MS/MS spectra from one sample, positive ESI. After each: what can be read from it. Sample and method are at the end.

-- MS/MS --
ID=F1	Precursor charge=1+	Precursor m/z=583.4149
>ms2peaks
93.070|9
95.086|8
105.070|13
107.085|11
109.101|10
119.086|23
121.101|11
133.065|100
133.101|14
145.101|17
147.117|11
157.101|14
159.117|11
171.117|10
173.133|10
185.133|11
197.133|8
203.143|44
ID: [M+H]+ of C40H54O3; a weak lead is 4',4'-dihydroxyechinenone, CC(C=CC=C(C)C=CC1=C(C)C(=O)CCC1(C)C)=CC=CC=C(C)C=CC=C(C)C=CC1=C(C)C(O)(O)CCC1(C)C or something close to it. (p = 0.51). Retention time: 8.7 min.
Peak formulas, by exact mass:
  m/z 93.070 C7H9+
  m/z 95.086 C7H11+
  m/z 105.070 C8H9+
  m/z 107.085 C8H11+
  m/z 109.101 C8H13+
  m/z 119.086 C9H11+
  m/z 121.101 C9H13+
  m/z 133.065 C9H9O+
  m/z 133.101 C10H13+
  m/z 145.101 C11H13+
  m/z 147.117 C11H15+
  m/z 157.101 C12H13+
  m/z 159.117 C12H15+
  m/z 171.117 C13H15+
  m/z 173.133 C13H17+
  m/z 185.133 C14H17+
  m/z 197.133 C15H17+
  m/z 203.143 C14H19O+
Candidates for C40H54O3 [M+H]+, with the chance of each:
  4',4'-dihydroxyechinenone, CC(C=CC=C(C)C=CC1=C(C)C(=O)CCC1(C)C)=CC=CC=C(C)C=CC=C(C)C=CC1=C(C)C(O)(O)CCC1(C)C (0.12)
  CC(C=CC=C(C)C=CC=C(C)C=CC(O)C(C)(C)O)=CC=CC=C(C)C=CC=C(C)C=CC1=C(C)C(=O)CCC1(C)C (0.03)
  something else (0.85)

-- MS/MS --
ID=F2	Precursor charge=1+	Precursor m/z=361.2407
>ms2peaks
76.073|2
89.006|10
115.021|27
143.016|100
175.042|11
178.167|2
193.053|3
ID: [M+H]+ of C19H36O4S; a weak lead is methyl 3-(3-dodecoxy-3-oxopropyl)sulfanylpropanoate, CCCCCCCCCCCCOC(=O)CCSCCC(=O)OC or something close to it. (p = 0.51). Retention time: 7.9 min.
Peak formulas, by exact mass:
  m/z 89.006 C3H5OS+
  m/z 115.021 C5H7OS+
  m/z 143.016 C6H7O2S+
  m/z 175.042 C7H11O3S+ (C12H26O lost)
Candidates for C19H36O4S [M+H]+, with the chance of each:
  methyl 3-(3-dodecoxy-3-oxopropyl)sulfanylpropanoate, CCCCCCCCCCCCOC(=O)CCSCCC(=O)OC (0.51)
  3-(3-oxo-3-tridecoxypropyl)sulfanylpropanoic acid, CCCCCCCCCCCCCOC(=O)CCSCCC(=O)O (0.04)
  something else (0.45)

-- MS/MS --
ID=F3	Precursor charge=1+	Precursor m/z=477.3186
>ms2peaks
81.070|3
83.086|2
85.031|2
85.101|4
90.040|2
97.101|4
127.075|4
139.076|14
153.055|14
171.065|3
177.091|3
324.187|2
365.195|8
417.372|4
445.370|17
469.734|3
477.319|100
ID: C26H46NaO6+; most likely C26H46O6 as [M+Na]+. No structure assigned. This scan alone may not settle the call. (p = 0.83). Retention time: 8.8 min.
Peak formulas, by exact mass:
  m/z 81.070 C6H9+
  m/z 83.086 C6H11+
  m/z 85.101 C6H13+
  m/z 97.101 C7H13+
  m/z 127.075 C7H11O2+
  m/z 139.076 C8H11O2+
  m/z 153.055 C8H9O3+
  m/z 171.065 C8H11O4+
  m/z 177.091 C11H13O2+
  m/z 365.195 C18H30NaO6+ (C8H16 lost)
  m/z 477.319 C26H46NaO6+ (precursor)

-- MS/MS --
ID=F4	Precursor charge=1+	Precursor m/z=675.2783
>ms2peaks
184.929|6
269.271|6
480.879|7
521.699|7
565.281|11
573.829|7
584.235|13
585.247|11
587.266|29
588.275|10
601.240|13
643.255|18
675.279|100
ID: C37H40N4NaO7+; most likely C37H40N4O7 as [M+Na]+. No structure assigned. (p = 0.80). Retention time: 9.0 min.
Peak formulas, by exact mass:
  m/z 584.235 C31H35N3NaO7+ (C6H5N lost)
  m/z 588.275 C36H39NNaO5+ (CHN3O2 lost)
  m/z 601.240 C34H34N4NaO5+ (C3H6O2 lost)
  m/z 643.255 C36H36N4NaO6+ (CH4O lost)
  m/z 675.279 C37H40N4NaO7+ (precursor)
Candidates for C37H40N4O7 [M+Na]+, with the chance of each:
  C=Cc1c(C)c2cc3nc(c(C(=O)C(=O)OC)c4[nH]c(cc5nc(cc1[nH]2)C(C)=C5CC)c(C)c4C(=O)OC)C(CCC(=O)OC)C3C (0.30)
  C=Cc1c(C)c2cc3nc(c4c5nc(cc6[nH]c(cc1[nH]2)c(C)c6CC)C(C)=C5C(=O)OC4(OC)C(=O)OC)C(CCC(=O)OC)C3C (0.15)
  something else (0.55)

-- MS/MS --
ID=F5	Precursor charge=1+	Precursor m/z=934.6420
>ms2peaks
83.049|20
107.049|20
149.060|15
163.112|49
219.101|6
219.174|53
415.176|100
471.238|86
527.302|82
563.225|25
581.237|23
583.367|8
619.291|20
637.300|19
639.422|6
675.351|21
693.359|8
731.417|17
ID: [M+NH4]+ of C56H84O10, probably CC(C)(C)c1cc(CCC(=O)OCC(CO)(COC(=O)CCc2cc(C(C)(C)C)c(O)c(C(C)(C)C)c2)COC(=O)CCc2cc(C(C)(C)C)c(O)c(C(C)(C)C)c2)cc(C(C)(C)C)c1O. (p = 0.74). Retention time: 9.7 min.
Peak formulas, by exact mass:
  m/z 83.049 C5H7O+
  m/z 107.049 C7H7O+ hydroxybenzyl
  m/z 149.060 C9H9O2+
  m/z 163.112 C11H15O+
  m/z 219.101 C13H15O3+
  m/z 219.174 C15H23O+ from *Cc1cc(C(C)(C)C)c(O)c(C(C)(C)C)c1
  m/z 415.176 C23H27O7+
  m/z 471.238 C27H35O7+
  m/z 527.302 C31H43O7+
  m/z 581.237 C32H37O10+
  m/z 637.300 C36H45O10+
Candidates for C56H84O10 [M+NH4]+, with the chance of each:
  CC(C)(C)c1cc(CCC(=O)OCC(CO)(COC(=O)CCc2cc(C(C)(C)C)c(O)c(C(C)(C)C)c2)COC(=O)CCc2cc(C(C)(C)C)c(O)c(C(C)(C)C)c2)cc(C(C)(C)C)c1O (0.74)
  something else (0.26)

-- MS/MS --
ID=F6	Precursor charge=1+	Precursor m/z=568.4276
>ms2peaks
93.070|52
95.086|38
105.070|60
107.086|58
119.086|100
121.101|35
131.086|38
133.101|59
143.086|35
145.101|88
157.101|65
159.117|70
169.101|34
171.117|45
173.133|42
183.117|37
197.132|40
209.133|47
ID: By mass alone: 173.133 C13H17+, 171.117 C13H15+, 169.101 C13H13+, 159.117 C12H15+, 157.101 C12H13+, 145.101 C11H13+, 143.086 C11H11+, 133.101 C10H13+, 131.086 C10H11+, 121.101 C9H13+, 119.086 C9H11+, 107.086 C8H11+, 105.070 C8H9+, 95.086 C7H11+, 93.070 C7H9+. Tentative formulas, best first: C36H59NO2P+ (100% of fragment height). Retention time: 9.1 min.

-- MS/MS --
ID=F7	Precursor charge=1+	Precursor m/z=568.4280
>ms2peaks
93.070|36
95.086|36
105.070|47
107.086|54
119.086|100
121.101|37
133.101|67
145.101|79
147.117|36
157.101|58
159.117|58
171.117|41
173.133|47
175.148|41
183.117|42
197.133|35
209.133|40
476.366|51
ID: By mass alone: 173.133 C13H17+, 171.117 C13H15+, 159.117 C12H15+, 157.101 C12H13+, 147.117 C11H15+, 145.101 C11H13+, 133.101 C10H13+, 121.101 C9H13+, 119.086 C9H11+, 107.086 C8H11+, 105.070 C8H9+, 95.086 C7H11+, 93.070 C7H9+. Tentative formulas, best first: C36H59NO2P+ (100% of fragment height). Retention time: 9.5 min.

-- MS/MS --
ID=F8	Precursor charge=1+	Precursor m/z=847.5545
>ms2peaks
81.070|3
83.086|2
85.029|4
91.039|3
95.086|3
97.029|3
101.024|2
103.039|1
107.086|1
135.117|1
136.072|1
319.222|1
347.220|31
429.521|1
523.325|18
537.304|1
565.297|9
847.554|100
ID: By mass alone: 101.024 C4H5O3+, 97.029 C5H5O2+, 95.086 C7H11+, 91.039 C3H7O3+, 85.029 C4H5O2+, 83.086 C6H11+, 81.070 C6H9+. Retention time: 9.2 min.

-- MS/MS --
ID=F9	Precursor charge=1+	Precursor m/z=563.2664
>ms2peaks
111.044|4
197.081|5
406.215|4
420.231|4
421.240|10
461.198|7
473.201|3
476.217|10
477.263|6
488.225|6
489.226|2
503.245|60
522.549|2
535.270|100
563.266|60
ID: Ion formula probably C34H35N4O4+. (p = 0.82). Retention time: 8.9 min.
Peak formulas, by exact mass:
  m/z 111.044 C6H7O2+
  m/z 197.081 C10H13O4+
  m/z 461.198 C29H25N4O2+ (C5H10O2 lost)
  m/z 503.245 C32H31N4O2+ (C2H4O2 lost)
  m/z 535.270 C33H35N4O3+ (CO lost)
  m/z 563.266 C34H35N4O4+ (precursor)
Candidates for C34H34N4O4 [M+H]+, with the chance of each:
  C=CC1=C(C)c2cc3[nH]c(cc4nc(cc5[nH]c(cc1n2)c(C)c5CCC(=O)O)C(CCOC=O)=C4C)c(C)c3C=C (0.20)
  something else (0.80)

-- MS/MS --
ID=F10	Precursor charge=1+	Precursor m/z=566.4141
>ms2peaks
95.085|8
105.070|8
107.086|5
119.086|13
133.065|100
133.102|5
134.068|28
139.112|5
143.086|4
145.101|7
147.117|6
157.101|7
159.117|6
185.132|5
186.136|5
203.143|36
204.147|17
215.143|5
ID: By mass alone: 159.117 C12H15+, 157.101 C12H13+, 147.117 C11H15+, 145.101 C11H13+, 133.102 C10H13+, 119.086 C9H11+, 107.086 C8H11+, 105.070 C8H9+, 95.085 C7H11+. Retention time: 9.9 min.

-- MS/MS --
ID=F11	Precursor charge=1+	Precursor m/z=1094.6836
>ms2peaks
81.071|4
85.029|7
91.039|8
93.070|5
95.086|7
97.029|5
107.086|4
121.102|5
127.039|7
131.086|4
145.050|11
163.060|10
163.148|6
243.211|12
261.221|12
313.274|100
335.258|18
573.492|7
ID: By mass alone: 163.148 C12H19+, 127.039 C6H7O3+, 97.029 C5H5O2+, 95.086 C7H11+, 93.070 C7H9+, 91.039 C3H7O3+, 85.029 C4H5O2+. Retention time: 9.1 min.

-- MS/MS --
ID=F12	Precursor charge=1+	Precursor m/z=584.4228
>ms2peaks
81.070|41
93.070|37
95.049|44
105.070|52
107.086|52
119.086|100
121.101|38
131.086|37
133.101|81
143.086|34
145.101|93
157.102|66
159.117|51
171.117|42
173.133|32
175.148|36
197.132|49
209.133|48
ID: By mass alone: 173.133 C13H17+, 171.117 C13H15+, 159.117 C12H15+, 157.102 C12H13+, 145.101 C11H13+, 143.086 C11H11+, 133.101 C10H13+, 131.086 C10H11+, 121.101 C9H13+, 119.086 C9H11+, 107.086 C8H11+, 105.070 C8H9+, 95.049 C6H7O+, 93.070 C7H9+, 81.070 C6H9+. Tentative formulas, best first: C36H59NO3P+ (100% of fragment height). Retention time: 7.9 min.

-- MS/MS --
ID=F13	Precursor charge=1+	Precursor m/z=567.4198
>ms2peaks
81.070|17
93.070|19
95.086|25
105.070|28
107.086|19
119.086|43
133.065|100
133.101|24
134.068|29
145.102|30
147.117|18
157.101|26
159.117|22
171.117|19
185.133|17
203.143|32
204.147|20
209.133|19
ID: [M+H]+ of C40H54O2; a weak lead is 4'-hydroxyechinenone, CC(C=CC=C(C)C=CC1=C(C)C(=O)CCC1(C)C)=CC=CC=C(C)C=CC=C(C)C=CC1=C(C)C(O)CCC1(C)C or something close to it. (p = 0.50). Retention time: 9.6 min.
Peak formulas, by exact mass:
  m/z 81.070 C6H9+
  m/z 93.070 C7H9+
  m/z 95.086 C7H11+
  m/z 105.070 C8H9+
  m/z 107.086 C8H11+
  m/z 119.086 C9H11+
  m/z 133.065 C9H9O+
  m/z 133.101 C10H13+
  m/z 145.102 C11H13+
  m/z 147.117 C11H15+
  m/z 157.101 C12H13+
  m/z 159.117 C12H15+
  m/z 171.117 C13H15+
  m/z 185.133 C14H17+
  m/z 203.143 C14H19O+
  m/z 209.133 C16H17+
Candidates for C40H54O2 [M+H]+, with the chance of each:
  3'-Hydroxyechinenone, CC(C=CC=C(C)C=CC1=C(C)CC(O)CC1(C)C)=CC=CC=C(C)C=CC=C(C)C=CC1=C(C)C(=O)CCC1(C)C (0.17)
  4'-hydroxyechinenone, CC(C=CC=C(C)C=CC1=C(C)C(=O)CCC1(C)C)=CC=CC=C(C)C=CC=C(C)C=CC1=C(C)C(O)CCC1(C)C (0.10)
  CC(C=CC=C(C)C=CC1=C(C)C(=O)CCC1(C)C)=CC=CC=C(C)C=CC=C(C)C=CC1=C(C)CCC(O)C1(C)C (0.04)
  something else (0.69)

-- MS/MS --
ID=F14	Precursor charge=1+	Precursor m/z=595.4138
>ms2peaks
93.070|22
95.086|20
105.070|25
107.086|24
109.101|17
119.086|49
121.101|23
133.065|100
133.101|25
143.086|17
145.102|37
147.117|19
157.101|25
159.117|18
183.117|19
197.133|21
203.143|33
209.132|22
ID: Ion formula probably C41H55O3+. (p = 0.58). Retention time: 9.9 min.
Peak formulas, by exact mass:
  m/z 93.070 C7H9+
  m/z 95.086 C7H11+
  m/z 105.070 C8H9+
  m/z 107.086 C8H11+
  m/z 109.101 C8H13+
  m/z 119.086 C9H11+
  m/z 121.101 C9H13+
  m/z 133.065 C9H9O+
  m/z 133.101 C10H13+
  m/z 143.086 C11H11+
  m/z 145.102 C11H13+
  m/z 147.117 C11H15+
  m/z 157.101 C12H13+
  m/z 159.117 C12H15+
  m/z 183.117 C14H15+
  m/z 197.133 C15H17+
  m/z 203.143 C14H19O+
  m/z 209.132 C16H17+

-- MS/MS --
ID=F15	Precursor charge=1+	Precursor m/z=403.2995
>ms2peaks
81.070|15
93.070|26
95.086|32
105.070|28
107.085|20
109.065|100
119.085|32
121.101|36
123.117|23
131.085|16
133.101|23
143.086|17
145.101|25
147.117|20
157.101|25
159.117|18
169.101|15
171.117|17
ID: Tentative formulas, best first: C29H39O+ (100% of fragment height); C21H43N2O3S+ (100% of fragment height). Under C29H39O+: peaks explained: 171.117 C13H15+, 169.101 C13H13+, 159.117 C12H15+, 157.101 C12H13+, 147.117 C11H15+, 145.101 C11H13+, 143.086 C11H11+, 133.101 C10H13+, 131.085 C10H11+, 123.117 C9H15+, 121.101 C9H13+, 119.085 C9H11+, 109.065 C7H9O+, 107.085 C8H11+, 105.070 C8H9+, 95.086 C7H11+, 93.070 C7H9+, 81.070 C6H9+. Retention time: 9.3 min.

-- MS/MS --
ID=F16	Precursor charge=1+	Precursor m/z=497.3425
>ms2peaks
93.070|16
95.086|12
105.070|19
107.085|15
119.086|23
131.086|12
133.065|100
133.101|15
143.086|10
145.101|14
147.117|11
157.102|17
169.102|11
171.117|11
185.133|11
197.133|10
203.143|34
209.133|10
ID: [M+H]+ of C35H44O2; a weak lead is CC(C=O)=CC=CC(C)=CC=CC(C)=CC=CC=C(C)C=CC=C(C)C=CC1=C(C)C(=O)CCC1(C)C or something close to it. (p = 0.52). Retention time: 9.1 min.
Peak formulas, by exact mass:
  m/z 93.070 C7H9+
  m/z 95.086 C7H11+
  m/z 105.070 C8H9+
  m/z 107.085 C8H11+
  m/z 119.086 C9H11+
  m/z 131.086 C10H11+
  m/z 133.065 C9H9O+
  m/z 133.101 C10H13+
  m/z 143.086 C11H11+
  m/z 145.101 C11H13+
  m/z 147.117 C11H15+
  m/z 157.102 C12H13+
  m/z 169.102 C13H13+
  m/z 171.117 C13H15+
  m/z 185.133 C14H17+
  m/z 197.133 C15H17+
  m/z 203.143 C14H19O+
  m/z 209.133 C16H17+
Candidates, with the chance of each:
  CC(C=O)=CC=CC(C)=CC=CC(C)=CC=CC=C(C)C=CC=C(C)C=CC1=C(C)C(=O)CCC1(C)C as [M+H]+ (0.26)
  CC(C=CC=C(C)C=CC(=O)C(C)(C)O)=CC=CC=C(C)C=CC=C(C)C=CC1=C(C)C(=O)CCC1(C)C as [M+H-H2O]+ (0.05)
  CC(=O)C=CC=CC(C)=CC=CC(C)=CC=CC=C(C)C=CC=C(C)C=CC1=C(C)C(=O)CCC1(C)C as [M+H]+ (in silico) (0.05)
  something else (0.64)

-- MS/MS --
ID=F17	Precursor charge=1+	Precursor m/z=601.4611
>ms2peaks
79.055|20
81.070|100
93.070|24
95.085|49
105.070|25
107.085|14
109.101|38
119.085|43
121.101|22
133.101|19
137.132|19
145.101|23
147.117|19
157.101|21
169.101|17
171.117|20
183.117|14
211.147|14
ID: Tentative formulas, best first: C41H61O3+ (100% of fragment height). The first would be C41H60O3 as [M+H]+. Under C41H61O3+: fragment formulas: 211.147 C16H19+, 183.117 C14H15+, 171.117 C13H15+, 169.101 C13H13+, 157.101 C12H13+, 147.117 C11H15+, 145.101 C11H13+, 137.132 C10H17+, 133.101 C10H13+, 121.101 C9H13+, 119.085 C9H11+, 109.101 C8H13+, 107.085 C8H11+, 105.070 C8H9+, 95.085 C7H11+, 93.070 C7H9+, 81.070 C6H9+, 79.055 C6H7+. Retention time: 10.0 min.

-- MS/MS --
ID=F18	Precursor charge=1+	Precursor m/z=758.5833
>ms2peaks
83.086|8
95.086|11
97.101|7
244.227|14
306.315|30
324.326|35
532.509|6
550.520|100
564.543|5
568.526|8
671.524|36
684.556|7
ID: By mass alone: 97.101 C7H13+, 95.086 C7H11+, 83.086 C6H11+. Retention time: 9.8 min.

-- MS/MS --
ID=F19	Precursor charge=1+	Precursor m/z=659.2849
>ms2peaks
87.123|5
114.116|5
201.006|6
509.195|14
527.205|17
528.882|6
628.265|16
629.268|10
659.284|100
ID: Ion formula probably C37H40N4NaO6+. This scan alone may not settle the call. (p = 0.71). Retention time: 8.7 min.
Peak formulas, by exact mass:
  m/z 527.205 C31H28N4NaO3+ (C6H12O3 lost)
  m/z 628.265 C36H37N4NaO5+•
  m/z 659.284 C37H40N4NaO6+ (precursor)
Candidates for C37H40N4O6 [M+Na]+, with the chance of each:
  C=CC1=C(C)C2=CC3=NC(=C(CC(=O)OC)C4=NC(=CC5=NC(=CC1=N2)C(C)=C5CC)C(C)=C4C(=O)OC)C(CCC(=O)OC)C3C (0.12)
  C=Cc1c2[nH]c(c1C)C=C1NC(=C3c4[nH]c(c(C)c4C(=O)C3C(=O)OC)C=c3[nH]c(c(C=O)c3CC)=C2)C(CCC(=O)OCC)C1C (0.12)
  something else (0.76)

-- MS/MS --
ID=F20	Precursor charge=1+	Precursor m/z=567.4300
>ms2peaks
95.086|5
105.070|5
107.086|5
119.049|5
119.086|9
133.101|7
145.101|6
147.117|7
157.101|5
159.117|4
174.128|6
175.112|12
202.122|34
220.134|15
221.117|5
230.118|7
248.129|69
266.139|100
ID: By mass alone: 174.128 C12H16N+, 157.101 C12H13+, 147.117 C11H15+, 145.101 C11H13+, 133.101 C10H13+, 119.086 C9H11+, 105.070 C8H9+. Retention time: 9.3 min.

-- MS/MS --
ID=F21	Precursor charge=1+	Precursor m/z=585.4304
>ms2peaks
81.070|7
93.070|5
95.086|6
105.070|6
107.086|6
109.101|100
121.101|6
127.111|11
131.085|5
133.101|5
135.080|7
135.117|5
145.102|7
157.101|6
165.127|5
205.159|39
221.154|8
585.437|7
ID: C40H57O3+; most likely C40H56O3 as [M+H]+. No structure assigned. Likely class: Prenol lipids. (p = 0.89). Retention time: 9.8 min.
Peak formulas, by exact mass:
  m/z 81.070 C6H9+
  m/z 93.070 C7H9+
  m/z 95.086 C7H11+
  m/z 105.070 C8H9+
  m/z 107.086 C8H11+
  m/z 109.101 C8H13+
  m/z 121.101 C9H13+
  m/z 127.111 C8H15O+
  m/z 131.085 C10H11+
  m/z 133.101 C10H13+
  m/z 135.080 C9H11O+
  m/z 135.117 C10H15+
  m/z 145.102 C11H13+
  m/z 157.101 C12H13+
  m/z 165.127 C11H17O+
  m/z 205.159 C14H21O+
  m/z 221.154 C14H21O2+
  m/z 585.437 C40H57O3+ (precursor)
Candidates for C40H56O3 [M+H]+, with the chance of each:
  CC(=O)CCCC(C)(C)C(=O)C=CC(C)=CC=CC(C)=CC=CC=C(C)C=CC=C(C)C=CC12OC1(C)CCCC2(C)C (0.08)
  CC(C#CC1=C(C)CC(O)CC1(C)C)=CCCC(C)=CC=CC=C(C)C=CC=C(C)C=CC12OC1(C)CC(O)CC2(C)C (0.07)
  capsanthin, CC(C=CC=C(C)C=CC(=O)C1(C)CC(O)CC1(C)C)=CC=CC=C(C)C=CC=C(C)C=CC1=C(C)CC(O)CC1(C)C (0.05)
  something else (0.80)

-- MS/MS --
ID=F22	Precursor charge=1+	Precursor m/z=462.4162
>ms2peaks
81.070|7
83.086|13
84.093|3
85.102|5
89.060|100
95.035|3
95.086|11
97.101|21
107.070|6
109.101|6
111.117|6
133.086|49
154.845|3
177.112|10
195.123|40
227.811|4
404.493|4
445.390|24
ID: [M+NH4]+ of C26H52O5; a weak lead is 2-[2-[2-(2-octadec-9-enoxyethoxy)ethoxy]ethoxy]ethanol, CCCCCCCCC=CCCCCCCCCOCCOCCOCCOCCO or something close to it. (p = 0.63). Retention time: 8.4 min.
Peak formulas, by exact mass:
  m/z 81.070 C6H9+
  m/z 83.086 C6H11+
  m/z 85.102 C6H13+
  m/z 95.086 C7H11+
  m/z 97.101 C7H13+
  m/z 107.070 C4H11O3+
  m/z 109.101 C8H13+
  m/z 111.117 C8H15+
  m/z 195.123 C8H19O5+
  m/z 445.390 C26H53O5+ (NH3 lost)
Candidates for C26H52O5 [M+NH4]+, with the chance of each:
  2-[2-[2-(2-octadec-9-enoxyethoxy)ethoxy]ethoxy]ethanol, CCCCCCCCC=CCCCCCCCCOCCOCCOCCOCCO (0.63)
  something else (0.37)

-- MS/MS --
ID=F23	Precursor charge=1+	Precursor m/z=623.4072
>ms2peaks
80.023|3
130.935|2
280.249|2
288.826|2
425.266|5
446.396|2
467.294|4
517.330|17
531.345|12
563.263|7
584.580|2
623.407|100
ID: C40H56NaO4+; most likely C40H56O4 as [M+Na]+. No structure assigned. Likely class: Prenol lipids. (p = 0.89). Retention time: 8.0 min.
Peak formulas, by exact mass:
  m/z 425.266 C25H38NaO4+ (C15H18 lost)
  m/z 623.407 C40H56NaO4+ (precursor)
Candidates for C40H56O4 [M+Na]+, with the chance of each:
  violaxanthin, CC(C=CC=C(C)C=CC12OC1(C)CC(O)CC2(C)C)=CC=CC=C(C)C=CC=C(C)C=CC12OC1(C)CC(O)CC2(C)C (0.06)
  capsorubin, CC(C=CC=C(C)C=CC(=O)C1(C)CC(O)CC1(C)C)=CC=CC=C(C)C=CC=C(C)C=CC(=O)C1(C)CC(O)CC1(C)C (0.05)
  9'-cis-neoxanthin, CC(C=C=C1C(C)(C)CC(O)CC1(C)O)=CC=CC(C)=CC=CC=C(C)C=CC=C(C)C=CC12OC1(C)CC(O)CC2(C)C (0.04)
  something else (0.85)

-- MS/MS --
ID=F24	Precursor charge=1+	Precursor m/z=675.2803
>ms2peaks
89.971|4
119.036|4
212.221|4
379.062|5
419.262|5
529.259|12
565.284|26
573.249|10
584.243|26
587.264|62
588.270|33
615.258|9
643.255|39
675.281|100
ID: C37H40N4NaO7+; most likely C37H40N4O7 as [M+Na]+. No structure assigned. (p = 0.86). Retention time: 8.5 min.
Peak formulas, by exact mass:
  m/z 565.284 C34H37N4O4+ (C3H3NaO3 lost)
  m/z 584.243 C36H35NNaO5+ (CH5N3O2 lost)
  m/z 615.258 C35H36N4NaO5+ (C2H4O2 lost)
  m/z 643.255 C36H36N4NaO6+ (CH4O lost)
  m/z 675.281 C37H40N4NaO7+ (precursor)
Candidates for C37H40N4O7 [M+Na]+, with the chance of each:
  C=Cc1c(C)c2cc3nc(c(C(=O)C(=O)OC)c4[nH]c(cc5nc(cc1[nH]2)C(C)=C5CC)c(C)c4C(=O)OC)C(CCC(=O)OC)C3C (0.30)
  C=Cc1c(C)c2cc3nc(c4c5nc(cc6[nH]c(cc1[nH]2)c(C)c6CC)C(C)=C5C(=O)OC4(OC)C(=O)OC)C(CCC(=O)OC)C3C (0.15)
  something else (0.55)

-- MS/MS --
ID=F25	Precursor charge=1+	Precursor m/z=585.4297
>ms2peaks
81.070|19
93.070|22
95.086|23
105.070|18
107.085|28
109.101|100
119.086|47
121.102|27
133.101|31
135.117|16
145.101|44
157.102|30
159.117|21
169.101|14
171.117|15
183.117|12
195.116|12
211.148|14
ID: [M+H]+ of C40H56O3; a weak lead is Antheraxanthin, CC(C=CC=C(C)C=CC1=C(C)CC(O)CC1(C)C)=CC=CC=C(C)C=CC=C(C)C=CC12OC1(C)CC(O)CC2(C)C or something close to it. (p = 0.63). Retention time: 8.5 min.
Peak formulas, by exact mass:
  m/z 81.070 C6H9+
  m/z 93.070 C7H9+
  m/z 95.086 C7H11+
  m/z 105.070 C8H9+
  m/z 107.085 C8H11+
  m/z 109.101 C8H13+
  m/z 119.086 C9H11+
  m/z 121.102 C9H13+
  m/z 133.101 C10H13+
  m/z 135.117 C10H15+
  m/z 145.101 C11H13+
  m/z 157.102 C12H13+
  m/z 159.117 C12H15+
  m/z 169.101 C13H13+
  m/z 171.117 C13H15+
  m/z 183.117 C14H15+
  m/z 195.116 C15H15+
  m/z 211.148 C16H19+
Candidates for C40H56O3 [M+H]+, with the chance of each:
  capsanthin, CC(C=CC=C(C)C=CC(=O)C1(C)CC(O)CC1(C)C)=CC=CC=C(C)C=CC=C(C)C=CC1=C(C)CC(O)CC1(C)C (0.30)
  Antheraxanthin, CC(C=CC=C(C)C=CC1=C(C)CC(O)CC1(C)C)=CC=CC=C(C)C=CC=C(C)C=CC12OC1(C)CC(O)CC2(C)C (0.26)
  CC(=O)CCCC(C)(C)C(=O)C=CC(C)=CC=CC(C)=CC=CC=C(C)C=CC=C(C)C=CC12OC1(C)CCCC2(C)C (0.06)
  something else (0.38)

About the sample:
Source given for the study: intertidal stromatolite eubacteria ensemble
Mass spectrometer: Q Exactive
Preparation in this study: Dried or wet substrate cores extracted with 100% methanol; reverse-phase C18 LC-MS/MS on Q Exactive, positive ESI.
Sample metadata: setting: Middle of pool; material: stromatolite substrate core; method: C18 reverse phase, positive ESI, Q Exactive; time: day 2; extract: methanol (100%); core depth: 1-2cm
Dataset: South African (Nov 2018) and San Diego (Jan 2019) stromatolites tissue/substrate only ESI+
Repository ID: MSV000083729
